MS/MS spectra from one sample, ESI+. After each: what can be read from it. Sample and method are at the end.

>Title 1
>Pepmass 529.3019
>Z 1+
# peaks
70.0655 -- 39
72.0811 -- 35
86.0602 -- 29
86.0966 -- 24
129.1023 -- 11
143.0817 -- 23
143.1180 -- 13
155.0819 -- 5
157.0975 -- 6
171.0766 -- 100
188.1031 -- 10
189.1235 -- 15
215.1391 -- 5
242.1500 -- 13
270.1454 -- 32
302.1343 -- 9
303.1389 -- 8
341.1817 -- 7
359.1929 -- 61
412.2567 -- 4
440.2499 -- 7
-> Ion C23H41N6O8+, likely [M+H]+ of C23H40N6O8; structure open. Class: Carboxylic acids and derivatives. Elutes at 1.0 min.

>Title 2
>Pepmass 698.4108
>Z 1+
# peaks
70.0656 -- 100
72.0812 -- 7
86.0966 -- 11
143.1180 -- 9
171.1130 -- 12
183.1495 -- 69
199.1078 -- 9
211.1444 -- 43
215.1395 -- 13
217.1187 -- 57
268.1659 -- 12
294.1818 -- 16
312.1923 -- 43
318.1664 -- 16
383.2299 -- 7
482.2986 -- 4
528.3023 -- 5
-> Ion C32H56N7O10+, likely [M+H]+ of C32H55N7O10; structure open. Elutes at 1.0 min.

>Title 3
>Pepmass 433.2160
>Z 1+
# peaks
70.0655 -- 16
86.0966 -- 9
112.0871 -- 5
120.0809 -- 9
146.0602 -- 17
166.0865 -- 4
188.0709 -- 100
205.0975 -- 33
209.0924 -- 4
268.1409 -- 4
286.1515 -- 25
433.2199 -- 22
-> Small ions: 120.0809 C8H10N+, 86.0966 C5H12N+, 70.0655 C4H8N+. Possible markers: 70.0655 (proline immonium). No confident formula. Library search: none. Elutes at 0.9 min.

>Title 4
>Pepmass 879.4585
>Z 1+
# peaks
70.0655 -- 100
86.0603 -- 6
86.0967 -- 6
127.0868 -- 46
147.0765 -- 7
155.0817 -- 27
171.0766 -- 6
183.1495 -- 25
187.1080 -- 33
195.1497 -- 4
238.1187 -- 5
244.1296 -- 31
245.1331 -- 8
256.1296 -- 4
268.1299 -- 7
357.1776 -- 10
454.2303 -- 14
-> Tentative composition C39H63N10O13+. Elutes at 0.9 min.

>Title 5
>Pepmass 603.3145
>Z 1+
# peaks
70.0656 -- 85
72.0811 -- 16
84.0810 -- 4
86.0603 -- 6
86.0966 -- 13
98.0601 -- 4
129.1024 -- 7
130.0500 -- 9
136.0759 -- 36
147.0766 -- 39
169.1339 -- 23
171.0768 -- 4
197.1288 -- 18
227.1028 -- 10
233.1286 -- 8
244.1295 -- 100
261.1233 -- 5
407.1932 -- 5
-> Likely CC(C)C(N)C(=O)N1CCCC1C(=O)NC(Cc1ccc(O)cc1)C(=O)N1CCCC1C(=O)NC(CCC(N)=O)C(=O)O or a close isomer (C29H42N6O8, [M+H]+). Class: Polypeptides. Elutes at 0.9 min.
Candidates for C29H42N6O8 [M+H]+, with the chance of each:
CC(C)C(N)C(=O)N1CCCC1C(=O)NC(Cc1ccc(O)cc1)C(=O)N1CCCC1C(=O)NC(CCC(N)=O)C(=O)O 77%
something else 23%

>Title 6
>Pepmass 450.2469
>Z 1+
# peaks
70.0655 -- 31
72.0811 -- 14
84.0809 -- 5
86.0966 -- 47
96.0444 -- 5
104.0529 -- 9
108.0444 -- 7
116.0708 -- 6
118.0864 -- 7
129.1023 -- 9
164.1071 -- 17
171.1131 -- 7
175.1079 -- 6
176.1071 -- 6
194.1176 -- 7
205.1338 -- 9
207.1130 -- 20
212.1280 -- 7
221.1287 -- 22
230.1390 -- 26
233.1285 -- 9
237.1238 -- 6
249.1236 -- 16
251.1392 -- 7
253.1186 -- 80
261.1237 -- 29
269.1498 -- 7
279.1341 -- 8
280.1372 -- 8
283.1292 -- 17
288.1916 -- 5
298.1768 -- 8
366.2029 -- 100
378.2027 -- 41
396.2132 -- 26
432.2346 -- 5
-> Likely magnesium adduct ion: MgC18H39N4O5Cl+. Elutes at 0.9 min.

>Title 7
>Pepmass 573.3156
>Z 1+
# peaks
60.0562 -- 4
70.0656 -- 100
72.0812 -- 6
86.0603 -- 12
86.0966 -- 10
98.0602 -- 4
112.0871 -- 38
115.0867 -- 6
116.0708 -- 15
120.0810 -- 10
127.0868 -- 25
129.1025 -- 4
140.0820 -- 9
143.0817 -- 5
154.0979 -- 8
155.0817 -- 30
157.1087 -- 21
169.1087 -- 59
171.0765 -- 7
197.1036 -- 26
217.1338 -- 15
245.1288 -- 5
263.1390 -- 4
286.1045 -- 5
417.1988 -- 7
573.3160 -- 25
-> Tentatively NC(N)=NCCCC(N)C(=O)NCC(=O)N1CCCC1C(=O)NC(Cc1ccccc1)C(=O)N1CCCC1C(=O)O or a related isomer (C27H40N8O6, [M+H]+). Elutes at 0.9 min.
Candidates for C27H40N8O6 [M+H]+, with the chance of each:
NC(N)=NCCCC(N)C(=O)NCC(=O)N1CCCC1C(=O)NC(Cc1ccccc1)C(=O)N1CCCC1C(=O)O 42%
something else 58%

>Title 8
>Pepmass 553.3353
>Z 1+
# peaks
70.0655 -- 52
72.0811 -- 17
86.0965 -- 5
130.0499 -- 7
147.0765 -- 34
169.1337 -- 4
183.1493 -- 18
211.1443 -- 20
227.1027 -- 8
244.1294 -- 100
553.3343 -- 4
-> Tentatively CC(C)CC(N)C(=O)N1CCCC1C(=O)NC(C(=O)N1CCCC1C(=O)NC(CCC(N)=O)C(=O)O)C(C)C or a related isomer (C26H44N6O7, [M+H]+). Elutes at 1.0 min.
Candidates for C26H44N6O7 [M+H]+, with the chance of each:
CC(C)CC(N)C(=O)N1CCCC1C(=O)NC(C(=O)N1CCCC1C(=O)NC(CCC(N)=O)C(=O)O)C(C)C 55%
something else 45%

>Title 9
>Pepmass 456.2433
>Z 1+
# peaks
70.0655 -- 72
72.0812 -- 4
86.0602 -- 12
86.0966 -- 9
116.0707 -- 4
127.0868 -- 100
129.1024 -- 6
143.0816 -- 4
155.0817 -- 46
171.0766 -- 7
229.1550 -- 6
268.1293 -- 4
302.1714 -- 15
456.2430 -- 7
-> Small ions: 171.0766 C7H11N2O3+, 155.0817 C7H11N2O2+, 129.1024 C6H13N2O+, 127.0868 C6H11N2O+, 86.0966 C5H12N+, 86.0602 C4H8NO+, 70.0655 C4H8N+. Possible markers: 70.0655 (proline immonium). No confident formula. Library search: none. Elutes at 0.9 min.

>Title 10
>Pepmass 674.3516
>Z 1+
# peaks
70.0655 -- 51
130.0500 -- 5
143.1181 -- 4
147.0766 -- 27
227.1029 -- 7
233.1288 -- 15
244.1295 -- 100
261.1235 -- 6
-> Tentatively CC(N)C(=O)NC(C(=O)N1CCCC1C(=O)NC(Cc1ccc(O)cc1)C(=O)N1CCCC1C(=O)NC(CCC(N)=O)C(=O)O)C(C)C or a related isomer (C32H47N7O9, [M+H]+). Class: Carboxylic acids and derivatives. Elutes at 1.0 min.
Candidates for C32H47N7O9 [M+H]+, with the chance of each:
CC(N)C(=O)NC(C(=O)N1CCCC1C(=O)NC(Cc1ccc(O)cc1)C(=O)N1CCCC1C(=O)NC(CCC(N)=O)C(=O)O)C(C)C 56%
something else 44%

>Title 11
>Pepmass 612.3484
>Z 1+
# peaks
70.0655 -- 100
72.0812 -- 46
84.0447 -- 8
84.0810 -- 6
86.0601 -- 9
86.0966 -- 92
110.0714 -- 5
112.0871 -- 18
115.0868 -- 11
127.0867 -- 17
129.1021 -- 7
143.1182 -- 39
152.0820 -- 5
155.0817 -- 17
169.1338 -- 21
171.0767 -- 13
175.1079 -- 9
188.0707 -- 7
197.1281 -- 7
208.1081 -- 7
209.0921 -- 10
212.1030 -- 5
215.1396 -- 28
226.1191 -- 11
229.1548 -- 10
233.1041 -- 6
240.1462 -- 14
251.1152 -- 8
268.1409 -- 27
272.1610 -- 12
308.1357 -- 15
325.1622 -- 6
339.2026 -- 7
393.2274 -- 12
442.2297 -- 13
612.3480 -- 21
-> Ion C26H46N9O8+, likely [M+H]+ of C26H45N9O8; structure open. Elutes at 0.9 min.

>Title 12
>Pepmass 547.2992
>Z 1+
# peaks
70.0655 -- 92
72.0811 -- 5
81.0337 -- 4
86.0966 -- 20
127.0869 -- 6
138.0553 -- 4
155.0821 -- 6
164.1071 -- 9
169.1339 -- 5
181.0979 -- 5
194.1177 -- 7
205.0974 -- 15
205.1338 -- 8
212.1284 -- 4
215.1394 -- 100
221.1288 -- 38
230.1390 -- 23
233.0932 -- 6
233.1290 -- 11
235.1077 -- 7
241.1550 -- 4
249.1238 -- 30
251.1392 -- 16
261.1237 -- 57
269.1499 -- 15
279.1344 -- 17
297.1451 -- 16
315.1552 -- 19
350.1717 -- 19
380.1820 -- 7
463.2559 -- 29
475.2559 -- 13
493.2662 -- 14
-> Mass differences fit 3 H2O to 493.2662. Small ions: 169.1339 C9H17N2O+, 164.1071 C10H14NO+, 155.0821 C7H11N2O2+, 127.0869 C6H11N2O+, 86.0966 C5H12N+, 70.0655 C4H8N+. Possible markers: 86.0966 (leucine or isoleucine immonium), 70.0655 (proline immonium). Candidate ion formulas, none certain: C24H43N4O10+ (100% of fragment height). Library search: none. Elutes at 1.0 min.

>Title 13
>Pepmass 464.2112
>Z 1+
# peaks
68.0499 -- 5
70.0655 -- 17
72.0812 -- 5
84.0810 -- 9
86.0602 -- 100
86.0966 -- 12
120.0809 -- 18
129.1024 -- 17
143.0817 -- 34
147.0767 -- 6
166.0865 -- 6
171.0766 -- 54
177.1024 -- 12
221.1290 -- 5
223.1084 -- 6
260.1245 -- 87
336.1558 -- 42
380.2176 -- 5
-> Small ions: 171.0766 C7H11N2O3+, 143.0817 C6H11N2O2+, 129.1024 C6H13N2O+, 120.0809 C8H10N+, 86.0966 C5H12N+, 86.0602 C4H8NO+, 84.0810 C5H10N+, 70.0655 C4H8N+. Possible markers: 120.0809 (phenylalanine immonium), 70.0655 (proline immonium). No confident formula. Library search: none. Elutes at 0.9 min.

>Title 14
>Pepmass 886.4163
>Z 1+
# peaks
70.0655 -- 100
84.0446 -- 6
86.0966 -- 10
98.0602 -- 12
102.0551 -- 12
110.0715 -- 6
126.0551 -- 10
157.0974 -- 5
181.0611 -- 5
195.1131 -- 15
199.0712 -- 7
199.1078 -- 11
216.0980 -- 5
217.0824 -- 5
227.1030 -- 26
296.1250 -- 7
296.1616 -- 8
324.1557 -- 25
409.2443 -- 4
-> Small ions: 126.0551 C6H8NO2+, 110.0715 C5H8N3+, 102.0551 C4H8NO2+, 98.0602 C5H8NO+, 86.0966 C5H12N+, 84.0446 C4H6NO+, 70.0655 C4H8N+. Possible markers: 70.0655 (proline immonium). No confident formula. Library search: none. Elutes at 0.9 min.

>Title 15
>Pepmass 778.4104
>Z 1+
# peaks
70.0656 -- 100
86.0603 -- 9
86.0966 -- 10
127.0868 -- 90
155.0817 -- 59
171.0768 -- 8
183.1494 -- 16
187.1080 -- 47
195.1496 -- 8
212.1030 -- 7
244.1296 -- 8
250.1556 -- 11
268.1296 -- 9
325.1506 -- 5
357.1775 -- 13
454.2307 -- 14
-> Ion C35H56N9O11+, likely [M+H]+ of C35H55N9O11; structure open. Class: Polypeptides. Elutes at 0.9 min.
Candidates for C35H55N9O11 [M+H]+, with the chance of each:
CC(C)CC(NC(=O)C1CCCN1C(=O)CN)C(=O)NCC(=O)N1CCCC1C(=O)N1CC(O)CC1C(=O)NCC(=O)N1CCCC1C(=O)NC(C)C(=O)O (in silico) 11%
something else 89%

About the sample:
Species: Bacteroides thetaiotaomicron
Mass spectrometer: Q Exactive
Preparation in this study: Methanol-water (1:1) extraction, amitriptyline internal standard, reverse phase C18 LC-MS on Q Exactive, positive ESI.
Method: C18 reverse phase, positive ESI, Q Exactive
Setting: anaerobic
Treatment: none (BHI only)
Material: culture supernatant
Medium: diluted BHI
Strain: VPI-5482
Time: 0 h
Extract: methanol-water (1:1)
Dose: 10 uL
Data set: Bacteroides thetaiotaomicron
MassIVE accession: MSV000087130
